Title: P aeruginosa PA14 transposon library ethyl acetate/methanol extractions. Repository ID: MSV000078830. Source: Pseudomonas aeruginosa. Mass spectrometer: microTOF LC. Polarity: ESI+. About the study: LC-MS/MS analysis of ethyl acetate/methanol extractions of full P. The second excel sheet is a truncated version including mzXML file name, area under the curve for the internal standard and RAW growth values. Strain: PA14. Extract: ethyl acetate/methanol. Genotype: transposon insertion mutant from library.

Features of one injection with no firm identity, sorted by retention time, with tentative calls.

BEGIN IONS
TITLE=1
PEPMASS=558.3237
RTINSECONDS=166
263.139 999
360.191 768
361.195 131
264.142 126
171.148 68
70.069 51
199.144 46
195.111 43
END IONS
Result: Likely CC(C)C(N)C(=O)NC(C(=O)N1CCCC1C(=O)N1CCCC1C(=O)NC(Cc1ccccc1)C(=O)O)C(C)C or a close isomer (C29H43N5O6, [M+H]+). Likely class: Polypeptides.
Fragment ions: 263.139 = C14H19N2O3+; 199.144 = C10H19N2O2+; 171.148 = C9H19N2O+
Ranked candidates for C29H43N5O6 [M+H]+: CC(C)C(N)C(=O)NC(C(=O)N1CCCC1C(=O)N1CCCC1C(=O)NC(Cc1ccccc1)C(=O)O)C(C)C 77%; not listed 23%

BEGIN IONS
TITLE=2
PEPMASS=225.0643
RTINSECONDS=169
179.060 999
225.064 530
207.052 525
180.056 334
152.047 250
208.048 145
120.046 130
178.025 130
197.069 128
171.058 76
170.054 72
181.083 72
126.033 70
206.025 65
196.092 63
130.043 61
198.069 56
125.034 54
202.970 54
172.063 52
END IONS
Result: Ion formula probably C13H9N2O2+. A better scan would help confirm this.

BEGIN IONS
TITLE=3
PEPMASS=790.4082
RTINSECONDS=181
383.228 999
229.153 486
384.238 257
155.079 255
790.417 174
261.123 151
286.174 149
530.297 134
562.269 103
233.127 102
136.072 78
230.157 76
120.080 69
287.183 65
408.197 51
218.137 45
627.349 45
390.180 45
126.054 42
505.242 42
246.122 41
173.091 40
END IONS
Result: [M+H]+ of C41H55N7O9; a weak lead is CCC(C)C(NC(=O)C1CCCN1C(=O)CNC(=O)C1CCCN1C(=O)C(Cc1ccccc1)NC(=O)C1CCCN1C(=O)C(N)Cc1ccc(O)cc1)C(=O)O or something close to it.
Fragment ions: 790.417 = precursor; 261.123 = C14H17N2O3+; 229.153 = C11H21N2O3+; 136.072 = C3H10N3O3+; 120.080 = C8H10N+
Ranked candidates for C41H55N7O9 [M+H]+: CCC(C)C(NC(=O)C1CCCN1C(=O)CNC(=O)C1CCCN1C(=O)C(Cc1ccccc1)NC(=O)C1CCCN1C(=O)C(N)Cc1ccc(O)cc1)C(=O)O 61%; CC(C)CC(NC(=O)C1CCCN1C(=O)CNC(=O)C1CCCN1C(=O)C(Cc1ccccc1)NC(=O)C1CCCN1C(=O)C(N)Cc1ccc(O)cc1)C(=O)O (in silico) 3%; not listed 36%

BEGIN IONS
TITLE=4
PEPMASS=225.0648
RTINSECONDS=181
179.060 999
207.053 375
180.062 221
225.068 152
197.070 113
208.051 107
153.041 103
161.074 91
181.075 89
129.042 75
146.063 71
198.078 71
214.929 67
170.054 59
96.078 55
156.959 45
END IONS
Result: Likely phenazine-1-carboxylic acid, O=C(O)c1cccc2nc3ccccc3nc12 (C13H8N2O2, [M+H]+). A better scan would help confirm this.
Fragment ions: 225.068 = precursor; 207.053 = C13H7N2O+ loss of H2O; 197.070 = C12H9N2O+ loss of CO; 181.075 = C12H9N2+ loss of CO2; 179.060 = C12H7N2+ loss of CH2O2
Ranked candidates for C13H8N2O2 [M+H]+: phenazine-1-carboxylic acid, O=C(O)c1cccc2nc3ccccc3nc12 82%; not listed 18%

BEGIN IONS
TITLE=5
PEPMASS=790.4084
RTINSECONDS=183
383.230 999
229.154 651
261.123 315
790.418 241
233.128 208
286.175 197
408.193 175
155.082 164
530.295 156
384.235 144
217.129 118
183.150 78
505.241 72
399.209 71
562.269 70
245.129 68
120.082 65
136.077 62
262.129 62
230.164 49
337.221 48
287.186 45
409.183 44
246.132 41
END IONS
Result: Likely CCC(C)C(NC(=O)C1CCCN1C(=O)CNC(=O)C1CCCN1C(=O)C(Cc1ccccc1)NC(=O)C1CCCN1C(=O)C(N)Cc1ccc(O)cc1)C(=O)O or a close isomer (C41H55N7O9, [M+H]+).
Fragment ions: 790.418 = precursor; 261.123 = C14H17N2O3+; 245.129 = C14H17N2O2+; 233.128 = C13H17N2O2+; 230.164 = C14H20N3+; 229.154 = C11H21N2O3+; 217.129 = C8H17N4O3+; 183.150 = C10H19N2O+; 155.082 = C7H11N2O2+; 136.077 = C8H10NO+; 120.082 = C8H10N+
Ranked candidates for C41H55N7O9 [M+H]+: CCC(C)C(NC(=O)C1CCCN1C(=O)CNC(=O)C1CCCN1C(=O)C(Cc1ccccc1)NC(=O)C1CCCN1C(=O)C(N)Cc1ccc(O)cc1)C(=O)O 71%; not listed 29%

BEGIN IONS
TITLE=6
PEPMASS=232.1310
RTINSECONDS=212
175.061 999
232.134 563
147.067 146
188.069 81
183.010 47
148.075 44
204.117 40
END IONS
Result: C14H18NO2+; most likely C14H17NO2 as [M+H]+. No structure assigned. Some main peaks are unassigned, so the spectrum may be mixed.

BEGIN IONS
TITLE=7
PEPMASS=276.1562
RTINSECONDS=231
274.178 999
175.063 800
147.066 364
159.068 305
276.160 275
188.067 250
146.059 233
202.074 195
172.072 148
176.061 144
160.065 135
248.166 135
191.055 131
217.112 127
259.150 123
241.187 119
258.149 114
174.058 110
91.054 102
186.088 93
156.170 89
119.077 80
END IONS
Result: The ion is C16H22NO3+. Likely class: Quinolines and derivatives.
Fragment ions: 276.160 = precursor; 258.149 = C16H20NO2+ loss of H2O; 248.166 = C15H22NO2+ loss of CO; 146.059 = C9H8NO+; 91.054 = C7H7+
Ranked candidates: 1-hydroxy-2-(7-hydroxyheptyl)quinolin-1-ium-4-ol, OCCCCCCCc1cc(O)c2ccccc2[n+]1O as [M+H]+ 30%; 2-heptyl-1,3-dihydroxyquinolin-4-one, CCCCCCCc1c(O)c(=O)c2ccccc2n1O as [M+H]+ 12%; 3-hydroxy-2-(7-hydroxyheptyl)-1H-quinolin-4-one, OCCCCCCCc1nc2ccccc2c(O)c1O as [M+H]+ (in silico) 6%; not listed 52%

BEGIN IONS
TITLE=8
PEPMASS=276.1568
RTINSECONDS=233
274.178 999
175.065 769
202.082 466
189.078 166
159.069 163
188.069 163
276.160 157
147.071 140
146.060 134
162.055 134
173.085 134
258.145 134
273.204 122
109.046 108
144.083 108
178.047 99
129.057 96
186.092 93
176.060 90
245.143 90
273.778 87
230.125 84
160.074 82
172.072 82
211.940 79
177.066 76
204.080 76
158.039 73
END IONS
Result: The ion is C16H22NO3+. Some main peaks are unassigned, so the spectrum may be mixed.

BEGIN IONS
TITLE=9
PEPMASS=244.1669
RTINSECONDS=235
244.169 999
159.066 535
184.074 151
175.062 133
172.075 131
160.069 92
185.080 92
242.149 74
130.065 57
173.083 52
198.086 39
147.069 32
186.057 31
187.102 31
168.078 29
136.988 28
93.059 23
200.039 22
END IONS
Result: Ion formula probably C16H22NO+.
Fragment ions: 244.169 = precursor; 172.075 = C11H10NO+ loss of C5H12; 130.065 = C9H8N+

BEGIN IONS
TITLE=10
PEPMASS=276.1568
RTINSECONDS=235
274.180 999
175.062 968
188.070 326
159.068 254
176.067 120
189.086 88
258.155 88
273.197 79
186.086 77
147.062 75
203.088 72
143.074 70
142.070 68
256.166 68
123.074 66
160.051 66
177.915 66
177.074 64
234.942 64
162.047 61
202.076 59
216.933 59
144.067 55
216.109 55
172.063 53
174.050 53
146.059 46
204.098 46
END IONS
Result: Ion formula probably C16H22NO3+.
Fragment ions: 188.070 = C11H10NO2+ loss of C5H12O; 146.059 = C9H8NO+; 144.067 = C6H10NO3+

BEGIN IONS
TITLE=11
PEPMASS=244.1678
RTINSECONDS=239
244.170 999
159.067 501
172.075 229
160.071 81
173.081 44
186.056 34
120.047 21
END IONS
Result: Ion formula probably C16H22NO+. A better scan would help confirm this.
Fragment ions: 244.170 = precursor; 172.075 = C11H10NO+ loss of C5H12

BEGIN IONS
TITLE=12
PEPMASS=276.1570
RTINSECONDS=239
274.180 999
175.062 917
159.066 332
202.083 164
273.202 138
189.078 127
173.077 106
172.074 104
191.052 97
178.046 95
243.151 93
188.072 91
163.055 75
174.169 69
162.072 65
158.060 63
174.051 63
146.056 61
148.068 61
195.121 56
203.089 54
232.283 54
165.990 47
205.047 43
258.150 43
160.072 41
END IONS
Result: The ion is C16H22NO3+.

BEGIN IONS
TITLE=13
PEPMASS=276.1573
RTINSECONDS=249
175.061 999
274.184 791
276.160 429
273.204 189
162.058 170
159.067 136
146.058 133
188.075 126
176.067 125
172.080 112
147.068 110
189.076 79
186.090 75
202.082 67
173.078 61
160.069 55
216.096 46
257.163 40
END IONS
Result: C16H22NO3+; most likely C16H21NO3 as [M+H]+. No structure assigned.

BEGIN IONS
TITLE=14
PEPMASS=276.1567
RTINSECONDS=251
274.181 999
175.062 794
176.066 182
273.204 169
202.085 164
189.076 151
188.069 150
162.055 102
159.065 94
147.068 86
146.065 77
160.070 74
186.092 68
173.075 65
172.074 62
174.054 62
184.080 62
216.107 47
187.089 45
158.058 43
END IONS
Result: C16H22NO3+; most likely C16H21NO3 as [M+H]+. No structure assigned.

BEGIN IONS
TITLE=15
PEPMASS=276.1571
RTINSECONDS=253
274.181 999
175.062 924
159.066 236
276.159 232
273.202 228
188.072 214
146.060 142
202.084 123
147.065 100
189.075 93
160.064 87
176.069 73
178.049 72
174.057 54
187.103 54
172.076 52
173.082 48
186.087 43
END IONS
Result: The ion is C16H22NO3+.

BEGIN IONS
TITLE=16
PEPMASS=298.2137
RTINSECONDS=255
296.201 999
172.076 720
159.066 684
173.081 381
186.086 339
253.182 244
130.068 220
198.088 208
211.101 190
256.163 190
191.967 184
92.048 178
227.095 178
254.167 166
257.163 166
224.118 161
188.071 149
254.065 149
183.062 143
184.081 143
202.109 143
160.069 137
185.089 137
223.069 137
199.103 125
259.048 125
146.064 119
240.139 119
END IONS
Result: C20H28NO+; most likely C20H27NO as [M+H]+. No structure assigned.

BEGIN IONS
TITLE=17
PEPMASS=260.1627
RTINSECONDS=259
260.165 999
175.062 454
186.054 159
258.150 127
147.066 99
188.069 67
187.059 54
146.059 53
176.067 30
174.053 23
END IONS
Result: C16H22NO2+; most likely C16H21NO2 as [M+H]+. No structure assigned.
Fragment ions: 260.165 = precursor; 188.069 = C11H10NO2+ loss of C5H12; 174.053 = C10H8NO2+ loss of C6H14; 146.059 = C9H8NO+
Ranked candidates for C16H21NO2 [M+H]+: 2-heptyl-3-hydroxy-4(1H)-Quinolone, CCCCCCCc1nc2ccccc2c(O)c1O 38%; not listed 62%

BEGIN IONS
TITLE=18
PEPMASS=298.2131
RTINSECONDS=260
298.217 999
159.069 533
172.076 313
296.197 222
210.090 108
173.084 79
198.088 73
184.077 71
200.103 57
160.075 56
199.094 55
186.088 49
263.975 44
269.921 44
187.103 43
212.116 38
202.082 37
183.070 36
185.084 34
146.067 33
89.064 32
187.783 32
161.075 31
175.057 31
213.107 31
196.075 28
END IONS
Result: C20H28NO+; most likely C20H27NO as [M+H]+. No structure assigned. Likely class: Quinolines and derivatives.
Fragment ions: 298.217 = precursor; 184.077 = C12H10NO+; 172.076 = C11H10NO+
Ranked candidates for C20H27NO [M+H]+: 2-undec-3-enyl-1H-quinolin-4-one, CCCCCCCC=CCCc1cc(=O)c2ccccc2[nH]1 30%; 3-ethyl-2-non-1-enyl-1H-quinolin-4-one, CCCCCCCC=Cc1[nH]c2ccccc2c(=O)c1CC 7%; 4-heptyl-2,3,4,10-tetrahydro-1H-acridin-9-one, CCCCCCCC1CCCc2c1[nH]c1ccccc1c2=O 4%; not listed 59%

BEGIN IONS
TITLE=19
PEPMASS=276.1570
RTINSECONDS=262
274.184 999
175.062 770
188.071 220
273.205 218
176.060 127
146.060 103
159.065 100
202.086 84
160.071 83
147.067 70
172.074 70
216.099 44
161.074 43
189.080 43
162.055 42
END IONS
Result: C16H22NO3+; most likely C16H21NO3 as [M+H]+. No structure assigned.
